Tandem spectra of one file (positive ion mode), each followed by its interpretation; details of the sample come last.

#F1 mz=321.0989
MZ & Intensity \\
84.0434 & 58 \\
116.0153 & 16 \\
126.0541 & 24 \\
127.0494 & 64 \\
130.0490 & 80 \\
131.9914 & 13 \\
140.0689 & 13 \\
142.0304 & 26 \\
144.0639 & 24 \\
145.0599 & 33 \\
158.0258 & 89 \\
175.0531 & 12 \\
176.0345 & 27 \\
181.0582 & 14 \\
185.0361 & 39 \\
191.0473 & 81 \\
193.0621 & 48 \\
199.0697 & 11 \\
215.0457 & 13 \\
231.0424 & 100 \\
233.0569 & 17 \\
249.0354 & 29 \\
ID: By mass alone: 130.0490 C5H8NO3+, 127.0494 C5H7N2O2+, 84.0434 C4H6NO+. Formula: undetermined. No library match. Eluted at 0.4 min.

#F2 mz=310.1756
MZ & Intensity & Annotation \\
84.0809 & 16 & C5H10N+ \\
86.0595 & 27 & C4H8NO+ \\
91.0536 & 8 & C7H7+ \\
114.0543 & 22 & C5H8NO2+ \\
119.0479 & 19 & C8H7O+ \\
123.0427 & 26 & C7H7O2+ \\
125.0704 & 6 & C6H9N2O+ \\
129.1018 & 14 & C6H13N2O+ \\
136.0745 & 100 & C8H10NO+ \\
137.0774 & 9 &  \\
142.0491 & 34 & C6H8NO3+ \\
147.0440 & 14 & C9H7O2+ \\
165.0540 & 35 & C9H9O3+ \\
165.1386 & 12 & C10H17N2+ \\
166.0570 & 6 &  \\
182.0816 & 15 &  \\
183.1112 & 8 & C9H15N2O2+ \\
185.1266 & 11 & C9H17N2O2+ \\
197.1281 & 11 & C10H17N2O2+ \\
209.1265 & 18 & C11H17N2O2+ \\
211.1080 & 18 &  \\
226.1535 & 20 & C11H20N3O2+ loss of C4H4O2 \\
ID: C15H24N3O4+; most likely C15H23N3O4 as [M+H]+. No structure assigned. This scan alone may not settle the call. Eluted at 0.9 min.
Possible structures for C15H23N3O4 [M+H]+ (probability): Pro-Pro-Pro, O=C(O)C1CCCN1C(=O)C1CCCN1C(=O)C1CCCN1 28%; none of these 72%

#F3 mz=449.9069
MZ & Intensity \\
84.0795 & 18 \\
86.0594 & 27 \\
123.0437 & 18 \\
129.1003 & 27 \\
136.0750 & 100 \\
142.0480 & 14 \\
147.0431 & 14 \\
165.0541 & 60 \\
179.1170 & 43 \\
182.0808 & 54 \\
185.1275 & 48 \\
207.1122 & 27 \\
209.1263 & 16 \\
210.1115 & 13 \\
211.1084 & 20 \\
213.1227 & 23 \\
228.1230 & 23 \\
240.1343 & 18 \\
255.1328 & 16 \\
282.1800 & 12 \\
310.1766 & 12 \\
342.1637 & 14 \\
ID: By mass alone: 136.0750 C8H10NO+, 123.0437 C7H7O2+, 86.0594 C4H8NO+, 84.0795 C5H10N+. Formula: undetermined. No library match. Eluted at 2.9 min.

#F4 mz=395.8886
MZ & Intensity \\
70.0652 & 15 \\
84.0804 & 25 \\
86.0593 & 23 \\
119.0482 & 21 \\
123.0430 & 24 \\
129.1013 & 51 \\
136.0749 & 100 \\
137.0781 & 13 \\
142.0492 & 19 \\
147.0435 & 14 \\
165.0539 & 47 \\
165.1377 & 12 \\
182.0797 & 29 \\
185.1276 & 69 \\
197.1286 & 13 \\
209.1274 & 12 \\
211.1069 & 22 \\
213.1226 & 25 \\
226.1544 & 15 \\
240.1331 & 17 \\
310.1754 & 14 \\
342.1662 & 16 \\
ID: By mass alone: 165.1377 C10H17N2+, 142.0492 C6H8NO3+, 86.0593 C4H8NO+, 84.0804 C5H10N+, 70.0652 C4H8N+. Formula: undetermined. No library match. Eluted at 3.0 min.

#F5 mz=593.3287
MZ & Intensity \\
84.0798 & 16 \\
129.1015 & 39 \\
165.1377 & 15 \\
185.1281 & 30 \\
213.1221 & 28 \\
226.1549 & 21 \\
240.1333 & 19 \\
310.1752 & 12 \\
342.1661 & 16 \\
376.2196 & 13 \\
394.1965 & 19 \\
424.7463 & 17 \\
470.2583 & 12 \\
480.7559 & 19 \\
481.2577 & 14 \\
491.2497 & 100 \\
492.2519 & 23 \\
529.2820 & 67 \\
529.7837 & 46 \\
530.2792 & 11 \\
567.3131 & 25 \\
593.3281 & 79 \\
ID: By mass alone: 165.1377 C10H17N2+, 84.0798 C5H10N+. Formula: undetermined. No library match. Eluted at 3.0 min.

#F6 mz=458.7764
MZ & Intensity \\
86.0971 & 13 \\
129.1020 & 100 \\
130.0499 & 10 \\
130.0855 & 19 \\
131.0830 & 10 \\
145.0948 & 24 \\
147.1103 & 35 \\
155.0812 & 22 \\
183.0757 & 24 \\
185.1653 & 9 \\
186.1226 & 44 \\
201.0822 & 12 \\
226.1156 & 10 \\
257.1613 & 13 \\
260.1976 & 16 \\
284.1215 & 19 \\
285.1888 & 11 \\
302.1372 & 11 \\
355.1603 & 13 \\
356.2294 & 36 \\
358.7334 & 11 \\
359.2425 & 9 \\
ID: By mass alone: 130.0499 C5H8NO3+, 129.1020 C6H13N2O+. Formula: undetermined. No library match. Eluted at 3.0 min.

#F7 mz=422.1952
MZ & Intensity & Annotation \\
83.0850 & 5 & C6H11+ \\
116.0156 & 10 & C4H6NOS+ \\
158.0260 & 100 & C6H8NO2S+ \\
159.0291 & 8 &  \\
159.0830 & 29 & C8H15OS+ \\
160.0226 & 5 & C5H6NO5+ \\
176.0358 & 66 &  \\
276.1238 & 16 & C12H22NO4S+ \\
293.1545 & 9 &  \\
333.1454 & 7 & C14H25N2O5S+ loss of C3H7NO2 \\
ID: C17H32N3O7S+; most likely C17H31N3O7S as [M+H]+. No structure assigned. Eluted at 3.2 min.

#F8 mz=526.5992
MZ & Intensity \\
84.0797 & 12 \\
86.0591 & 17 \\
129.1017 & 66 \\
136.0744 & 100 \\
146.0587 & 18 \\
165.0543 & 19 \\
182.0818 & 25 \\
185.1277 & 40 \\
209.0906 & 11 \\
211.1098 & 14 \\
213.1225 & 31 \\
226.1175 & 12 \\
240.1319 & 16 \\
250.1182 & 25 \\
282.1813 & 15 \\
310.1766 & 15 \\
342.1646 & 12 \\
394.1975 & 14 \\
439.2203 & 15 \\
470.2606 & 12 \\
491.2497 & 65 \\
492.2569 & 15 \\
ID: By mass alone: 129.1017 C6H13N2O+, 86.0591 C4H8NO+, 84.0797 C5H10N+. Formula: undetermined. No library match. Eluted at 3.2 min.

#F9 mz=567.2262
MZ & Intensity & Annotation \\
136.0767 & 4 &  \\
271.0580 & 28 & C15H11O5+ \\
272.0565 & 6 &  \\
317.0732 & 5 &  \\
565.2952 & 5 &  \\
567.2261 & 100 & C22H40NaO15+ (precursor) \\
ID: C22H40NaO15+; most likely C22H40O15 as [M+Na]+. No structure assigned. This ion alone may not settle the call. Eluted at 3.3 min.

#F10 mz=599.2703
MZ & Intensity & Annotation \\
127.0377 & 5 & C6H7O3+ \\
187.1097 & 7 & C13H15O+ \\
241.1947 & 11 & C18H25+ \\
251.1800 & 13 &  \\
257.1903 & 12 &  \\
269.1897 & 100 & C19H25O+ \\
270.1918 & 18 &  \\
287.2007 & 59 &  \\
288.2058 & 21 &  \\
297.1840 & 25 & C20H25O2+ \\
298.1881 & 6 &  \\
305.2106 & 5 & C19H29O3+ \\
315.1947 & 30 & C20H27O3+ \\
316.1983 & 8 &  \\
333.2040 & 13 & C20H29O4+ \\
334.2098 & 4 &  \\
ID: C29H43O13+; most likely C29H42O13 as [M+H]+. No structure assigned. Likely class: Prenol lipids. Eluted at 4.0 min.

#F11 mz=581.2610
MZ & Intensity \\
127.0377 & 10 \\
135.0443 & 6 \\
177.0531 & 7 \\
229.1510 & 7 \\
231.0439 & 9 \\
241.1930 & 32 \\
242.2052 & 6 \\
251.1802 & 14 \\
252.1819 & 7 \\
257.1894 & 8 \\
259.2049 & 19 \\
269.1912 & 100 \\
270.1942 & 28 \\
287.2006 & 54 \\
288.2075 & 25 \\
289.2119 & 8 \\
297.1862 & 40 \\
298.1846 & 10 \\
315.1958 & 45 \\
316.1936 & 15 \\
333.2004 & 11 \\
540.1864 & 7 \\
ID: Tentative composition C29H41O12+. This ion alone may not settle the call. Eluted at 4.0 min.

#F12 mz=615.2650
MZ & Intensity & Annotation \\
127.0383 & 21 & C6H7O3+ \\
137.0957 & 94 & C9H13O+ \\
145.0481 & 13 & C6H9O4+ \\
165.0899 & 32 & C10H13O2+ \\
195.0996 & 16 & C11H15O3+ \\
239.1785 & 22 & C18H23+ \\
257.1880 & 32 & C18H25O+ \\
267.1736 & 68 & C19H23O+ \\
268.1747 & 12 &  \\
275.2002 & 39 & C18H27O2+ \\
285.1841 & 100 & C19H25O2+ \\
286.1882 & 29 &  \\
295.1700 & 14 &  \\
303.1936 & 37 & C19H27O3+ \\
313.1801 & 62 &  \\
314.1829 & 16 &  \\
331.1898 & 96 & C20H27O4+ \\
332.1943 & 18 &  \\
349.2010 & 71 & C20H29O5+ \\
350.2022 & 11 &  \\
367.2097 & 53 & C20H31O6+ \\
368.2159 & 16 &  \\
ID: C29H43O14+; most likely C29H42O14 as [M+H]+. No structure assigned. Eluted at 4.1 min.

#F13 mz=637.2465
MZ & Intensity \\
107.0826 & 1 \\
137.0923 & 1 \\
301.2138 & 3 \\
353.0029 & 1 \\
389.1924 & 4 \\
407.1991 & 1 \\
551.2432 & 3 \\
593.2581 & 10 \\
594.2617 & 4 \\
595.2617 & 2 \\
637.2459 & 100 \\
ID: C29H42NaO14+; most likely C29H42O14 as [M+Na]+. No structure assigned. Eluted at 4.2 min.

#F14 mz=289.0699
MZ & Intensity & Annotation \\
107.0499 & 5 &  \\
123.0430 & 13 & C7H7O2+ \\
135.0451 & 12 &  \\
139.0398 & 9 &  \\
153.0167 & 39 & C7H5O4+ \\
154.0184 & 7 &  \\
161.0214 & 11 &  \\
161.0607 & 7 &  \\
179.0325 & 9 & C9H7O4+ \\
189.0547 & 20 &  \\
203.0706 & 9 &  \\
215.0693 & 6 & C13H11O3+ loss of C2H2O3 \\
217.0494 & 87 & C12H9O4+ loss of C3H4O2 \\
218.0553 & 14 &  \\
219.0647 & 7 & C12H11O4+ loss of C3H2O2 \\
231.0650 & 20 & C13H11O4+ loss of C2H2O2 \\
241.0508 & 6 &  \\
245.0415 & 9 &  \\
259.0581 & 12 & C14H11O5+ loss of CH2O \\
269.0412 & 14 &  \\
271.0590 & 21 & C15H11O5+ loss of H2O \\
287.0540 & 100 &  \\
ID: Ion formula C15H13O6+; adduct and structure open. Eluted at 4.5 min.

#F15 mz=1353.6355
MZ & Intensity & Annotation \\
105.0176 & 11 & C3H5O4+ \\
127.0379 & 20 & C6H7O3+ \\
129.0535 & 8 & C6H9O3+ \\
141.0155 & 7 &  \\
145.0488 & 36 & C6H9O4+ \\
147.0645 & 16 & C6H11O4+ \\
163.0589 & 10 & C6H11O5+ \\
217.1947 & 14 & C16H25+ \\
231.0479 & 30 & C9H11O7+ \\
249.0591 & 63 & C9H13O8+ \\
250.0626 & 8 &  \\
393.1003 & 12 & C15H21O12+ \\
405.3495 & 31 & C30H45+ \\
406.3552 & 9 &  \\
411.1121 & 20 & C15H23O13+ \\
423.3626 & 100 &  \\
424.3649 & 31 &  \\
441.3739 & 51 &  \\
442.3795 & 16 &  \\
599.3945 & 17 &  \\
600.4004 & 8 &  \\
617.4015 & 7 &  \\
ID: Tentative composition C63H101O31+. Likely class: Prenol lipids. Eluted at 4.5 min.

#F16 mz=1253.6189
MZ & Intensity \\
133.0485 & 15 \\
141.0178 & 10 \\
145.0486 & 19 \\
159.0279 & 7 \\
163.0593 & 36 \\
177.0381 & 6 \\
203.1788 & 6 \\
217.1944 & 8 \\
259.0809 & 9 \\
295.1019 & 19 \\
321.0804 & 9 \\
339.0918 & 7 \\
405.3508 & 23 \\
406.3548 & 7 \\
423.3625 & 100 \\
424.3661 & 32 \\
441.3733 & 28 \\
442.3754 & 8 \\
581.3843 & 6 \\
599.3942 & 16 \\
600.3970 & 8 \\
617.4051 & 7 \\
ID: Ion formula C59H97O28+; adduct and structure open. Eluted at 4.5 min.

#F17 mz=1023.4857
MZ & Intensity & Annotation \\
129.0533 & 9 & C6H9O3+ \\
141.0173 & 16 & C6H5O4+ \\
147.0637 & 13 & C6H11O4+ \\
159.0289 & 5 & C6H7O5+ \\
163.0599 & 6 & C6H11O5+ \\
177.1629 & 6 & C13H21+ \\
203.1784 & 11 & C15H23+ \\
217.1936 & 9 & C16H25+ \\
219.1728 & 5 & C15H23O+ \\
327.1641 & 6 & C13H27O9+ \\
365.3212 & 6 & C24H45S+ \\
405.3505 & 16 &  \\
406.3575 & 6 &  \\
423.3623 & 100 &  \\
424.3658 & 32 &  \\
425.3675 & 5 &  \\
503.3202 & 18 & C26H47O9+ \\
504.3247 & 6 &  \\
521.3300 & 40 &  \\
522.3334 & 12 &  \\
581.3832 & 11 &  \\
599.3912 & 6 &  \\
ID: C48H79O21S+; most likely C48H78O21S as [M+H]+. No structure assigned. Eluted at 4.7 min.

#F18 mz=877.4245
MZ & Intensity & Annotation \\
135.1154 & 7 & C10H15+ \\
141.0173 & 42 & C6H5O4+ \\
145.0484 & 7 & C6H9O4+ \\
159.0293 & 11 &  \\
163.0606 & 18 &  \\
177.1626 & 8 & C13H21+ \\
189.1609 & 7 &  \\
191.1786 & 6 & C14H23+ \\
201.1610 & 8 &  \\
203.1772 & 8 & C15H23+ \\
217.1943 & 9 & C16H25+ \\
219.1737 & 11 & C15H23O+ \\
327.1618 & 11 &  \\
395.2247 & 8 &  \\
405.3562 & 15 & C23H49O5+ \\
423.3626 & 100 & C27H51OS+ \\
424.3648 & 32 &  \\
503.3179 & 22 &  \\
504.3244 & 11 &  \\
521.3282 & 31 &  \\
522.3356 & 11 &  \\
581.3766 & 8 &  \\
ID: C42H69O17S+; most likely C42H68O17S as [M+H]+. No structure assigned. Likely class: Prenol lipids. Eluted at 4.8 min.

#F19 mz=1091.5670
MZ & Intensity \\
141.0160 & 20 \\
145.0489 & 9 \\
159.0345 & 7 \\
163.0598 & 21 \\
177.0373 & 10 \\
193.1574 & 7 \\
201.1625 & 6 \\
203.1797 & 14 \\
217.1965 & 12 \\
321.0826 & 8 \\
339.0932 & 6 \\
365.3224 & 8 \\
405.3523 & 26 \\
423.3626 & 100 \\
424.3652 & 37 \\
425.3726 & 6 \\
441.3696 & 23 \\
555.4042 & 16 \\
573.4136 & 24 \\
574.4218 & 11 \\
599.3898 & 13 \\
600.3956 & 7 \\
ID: Formula: undetermined. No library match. Eluted at 4.9 min.

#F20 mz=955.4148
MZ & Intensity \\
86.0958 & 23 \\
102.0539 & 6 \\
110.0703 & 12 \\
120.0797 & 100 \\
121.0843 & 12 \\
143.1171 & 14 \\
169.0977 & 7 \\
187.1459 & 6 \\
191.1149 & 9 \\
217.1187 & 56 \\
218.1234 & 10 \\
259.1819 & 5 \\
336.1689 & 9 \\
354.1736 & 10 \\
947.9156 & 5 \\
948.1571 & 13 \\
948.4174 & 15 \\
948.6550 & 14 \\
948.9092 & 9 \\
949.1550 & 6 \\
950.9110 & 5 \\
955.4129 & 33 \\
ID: By mass alone: 120.0797 C8H10N+, 110.0703 C5H8N3+, 102.0539 C4H8NO2+, 86.0958 C5H12N+. Formula: undetermined. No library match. Eluted at 5.0 min.

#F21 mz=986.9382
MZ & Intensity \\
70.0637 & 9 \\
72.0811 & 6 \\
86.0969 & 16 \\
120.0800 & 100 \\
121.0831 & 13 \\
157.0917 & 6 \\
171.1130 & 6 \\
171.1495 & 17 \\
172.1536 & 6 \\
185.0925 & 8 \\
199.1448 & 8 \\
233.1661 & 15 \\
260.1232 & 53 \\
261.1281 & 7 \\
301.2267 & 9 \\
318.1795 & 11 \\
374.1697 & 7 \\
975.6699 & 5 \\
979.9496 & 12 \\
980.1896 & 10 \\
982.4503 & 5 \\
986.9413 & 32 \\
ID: By mass alone: 120.0800 C8H10N+, 72.0811 C4H10N+. Formula: undetermined. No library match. Eluted at 5.2 min.

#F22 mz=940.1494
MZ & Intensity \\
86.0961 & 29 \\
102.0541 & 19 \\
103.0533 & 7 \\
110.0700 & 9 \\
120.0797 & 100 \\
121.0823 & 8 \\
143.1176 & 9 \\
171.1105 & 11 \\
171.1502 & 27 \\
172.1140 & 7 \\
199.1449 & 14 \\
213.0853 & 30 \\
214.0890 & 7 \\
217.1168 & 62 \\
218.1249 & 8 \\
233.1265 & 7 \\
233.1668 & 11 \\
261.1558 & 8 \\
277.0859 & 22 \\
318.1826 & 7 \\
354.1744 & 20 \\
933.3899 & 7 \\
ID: By mass alone: 143.1176 C7H15N2O+, 120.0797 C8H10N+, 110.0700 C5H8N3+, 103.0533 C8H7+, 102.0541 C4H8NO2+, 86.0961 C5H12N+. Formula: undetermined. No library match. Eluted at 5.3 min.

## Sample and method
Source given for the study: food metagenome
MS platform: maXis
Method: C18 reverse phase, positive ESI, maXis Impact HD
Material: food
Extract: ethanol-water
Dataset: GFOP - Food - Plate1-26;28
